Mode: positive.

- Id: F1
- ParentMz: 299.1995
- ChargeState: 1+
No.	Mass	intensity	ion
1	69.071	73
2	81.072	54
3	91.055	75	C7H7+
4	93.070	50	C7H9+
5	105.071	93
6	109.029	90	C6H5O2+
7	128.063	42	C10H8+•
8	133.101	79	C10H13+
9	157.101	72	C12H13+
10	161.096	48	C11H13O+
11	167.086	51	C13H11+
12	169.101	65	C13H13+
13	170.110	42	C13H14+•
14	171.118	72
15	173.097	64	C12H13O+
16	177.055	41
17	181.102	52	C14H13+
18	182.111	42
19	183.118	63	C14H15+
20	185.133	52	C14H17+
21	189.091	100	C12H13O2+
22	253.159	51	C18H21O+ (C2H6O lost)
$$$$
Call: Composition C20H27O2+; not identified further. This scan alone may not settle the call. Retention time: 5.8 min.

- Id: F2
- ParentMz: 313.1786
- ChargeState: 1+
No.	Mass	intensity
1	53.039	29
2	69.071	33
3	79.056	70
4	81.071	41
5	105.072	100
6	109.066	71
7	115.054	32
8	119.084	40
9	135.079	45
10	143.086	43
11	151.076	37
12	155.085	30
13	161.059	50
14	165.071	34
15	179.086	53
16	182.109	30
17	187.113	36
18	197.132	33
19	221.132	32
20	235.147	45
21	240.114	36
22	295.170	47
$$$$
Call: Composition C20H25O3+; not identified further. Retention time: 5.8 min.

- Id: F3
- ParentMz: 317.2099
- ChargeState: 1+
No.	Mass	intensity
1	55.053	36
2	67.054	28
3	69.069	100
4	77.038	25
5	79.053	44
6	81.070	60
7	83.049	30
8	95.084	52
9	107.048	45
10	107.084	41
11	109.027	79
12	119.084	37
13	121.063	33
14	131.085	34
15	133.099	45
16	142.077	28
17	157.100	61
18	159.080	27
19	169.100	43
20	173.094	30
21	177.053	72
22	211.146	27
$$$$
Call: Composition C20H29O3+; not identified further. Another ion of the same compound would help confirm this. Retention time: 5.8 min.

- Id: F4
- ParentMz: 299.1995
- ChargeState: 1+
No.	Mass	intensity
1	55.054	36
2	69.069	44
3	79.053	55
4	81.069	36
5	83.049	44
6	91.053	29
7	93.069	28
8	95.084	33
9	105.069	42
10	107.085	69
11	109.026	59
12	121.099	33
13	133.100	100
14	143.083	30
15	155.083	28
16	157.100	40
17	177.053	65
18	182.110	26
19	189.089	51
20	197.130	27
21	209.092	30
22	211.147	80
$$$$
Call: Composition C20H27O2+; not identified further. This scan alone may not settle the call. Retention time: 5.8 min.

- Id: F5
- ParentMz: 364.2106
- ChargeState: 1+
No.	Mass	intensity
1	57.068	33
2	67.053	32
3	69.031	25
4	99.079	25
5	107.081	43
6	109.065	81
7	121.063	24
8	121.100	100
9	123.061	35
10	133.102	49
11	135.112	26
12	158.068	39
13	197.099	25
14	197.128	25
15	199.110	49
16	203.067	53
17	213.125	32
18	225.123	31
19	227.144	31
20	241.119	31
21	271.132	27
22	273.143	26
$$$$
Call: Composition C20H30NO5+; not identified further. Much of the strong signal is not assigned to this ion. Retention time: 5.8 min.

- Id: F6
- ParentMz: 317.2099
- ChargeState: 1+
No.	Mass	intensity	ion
1	55.055	42	C4H7+
2	67.055	59	C5H7+
3	69.070	71	C5H9+
4	79.054	48	C6H7+
5	81.069	43	C6H9+
6	83.049	47	C5H7O+
7	93.070	40	C7H9+
8	105.070	48	C8H9+
9	107.049	31	C7H7O+
10	107.085	35	C8H11+
11	109.029	63	C6H5O2+
12	119.086	31	C9H11+
13	121.101	31	C9H13+
14	133.103	42
15	157.102	59	C12H13+
16	169.101	47	C13H13+
17	175.112	46	C12H15O+
18	177.055	100	C10H9O3+
19	189.091	47	C12H13O2+
20	197.133	31	C15H17+
21	213.128	35	C15H17O+
22	257.154	28	C17H21O2+ (C3H8O lost)
$$$$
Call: Likely formula C20H28O3 ([M+H]+, ion C20H29O3+). Retention time: 5.8 min.

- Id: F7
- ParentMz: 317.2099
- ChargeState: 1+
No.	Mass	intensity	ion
1	55.054	40	C4H7+
2	67.054	25	C5H7+
3	69.070	81	C5H9+
4	79.054	32	C6H7+
5	81.070	59	C6H9+
6	95.050	26	C6H7O+
7	95.085	42	C7H11+
8	105.069	31	C8H9+
9	107.048	46	C7H7O+
10	107.085	45	C8H11+
11	109.028	56	C6H5O2+
12	119.085	48	C9H11+
13	133.101	40	C10H13+
14	145.101	26	C11H13+
15	155.085	31	C12H11+
16	159.116	26	C12H15+
17	169.102	34	C13H13+
18	175.111	44	C12H15O+
19	177.054	100
20	183.117	42	C14H15+
21	195.115	31
22	211.149	25	C16H19+
$$$$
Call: Likely formula C20H28O3 ([M+H]+, ion C20H29O3+). Retention time: 5.8 min.

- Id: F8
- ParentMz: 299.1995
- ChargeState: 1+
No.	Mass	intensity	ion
1	55.054	59	C4H7+
2	59.050	40	C3H7O+
3	67.054	41	C5H7+
4	69.069	40	C5H9+
5	79.054	59	C6H7+
6	91.053	49
7	93.069	71	C7H9+
8	95.085	47	C7H11+
9	105.069	80	C8H9+
10	107.049	51	C7H7O+
11	133.100	62	C10H13+
12	143.086	37	C11H11+
13	145.099	48
14	155.085	67	C12H11+
15	156.092	46
16	159.116	45
17	169.100	100
18	181.100	47	C14H13+
19	189.090	51
20	197.096	36	C14H13O+
21	209.094	34
22	211.147	55	C16H19+ (C4H8O2 lost)
$$$$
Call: Composition C20H27O2+; not identified further. Retention time: 5.8 min.

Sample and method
Organism or sample type: Sandwithia guyanensis
Mass spectrometer: 6520 Quadrupole Time-of-Flight LC/MS
Preparation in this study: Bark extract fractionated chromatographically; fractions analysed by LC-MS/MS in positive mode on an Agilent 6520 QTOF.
Run details: fraction: F13; material: bark
Data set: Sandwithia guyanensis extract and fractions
Tags: Sandwithia, Euphorbiaceae
